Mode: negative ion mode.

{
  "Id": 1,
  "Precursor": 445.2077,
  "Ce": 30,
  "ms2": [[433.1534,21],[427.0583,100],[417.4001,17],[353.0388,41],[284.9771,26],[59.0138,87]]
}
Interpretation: Likely metal adduct ion. The spectrum may be mixed. RT 99 s.

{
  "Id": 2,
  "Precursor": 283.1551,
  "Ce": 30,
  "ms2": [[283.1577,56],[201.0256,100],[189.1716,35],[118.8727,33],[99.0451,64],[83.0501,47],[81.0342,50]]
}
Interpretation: Ion formula C15H23O5-; adduct and structure open. A better scan would help confirm this. The spectrum may be mixed. RT 99 s.

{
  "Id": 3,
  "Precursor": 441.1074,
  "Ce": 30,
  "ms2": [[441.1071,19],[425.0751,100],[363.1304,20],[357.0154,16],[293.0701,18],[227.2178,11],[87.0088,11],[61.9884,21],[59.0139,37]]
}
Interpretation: Tentative formulas, best first: C16H25O12S- 0.26. The spectrum may be mixed. RT 99 s.

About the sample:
Source: Caenorhabditis elegans
Mass spectrometer: Thermo Orbitrap ID-X Tribrid
Study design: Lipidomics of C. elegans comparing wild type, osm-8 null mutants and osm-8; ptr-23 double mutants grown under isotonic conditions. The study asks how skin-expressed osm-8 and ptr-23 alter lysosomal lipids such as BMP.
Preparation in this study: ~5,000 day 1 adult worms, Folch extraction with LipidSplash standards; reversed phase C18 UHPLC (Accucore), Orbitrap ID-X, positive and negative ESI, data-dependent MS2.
Method: negative mode lipidomics, C18
Material: whole worms (day 1 adults)
Time: day 1 adult
Medium: NGM plates with OP50, 51 mM NaCl
Genotype: osm-8(dr170) mutant
Data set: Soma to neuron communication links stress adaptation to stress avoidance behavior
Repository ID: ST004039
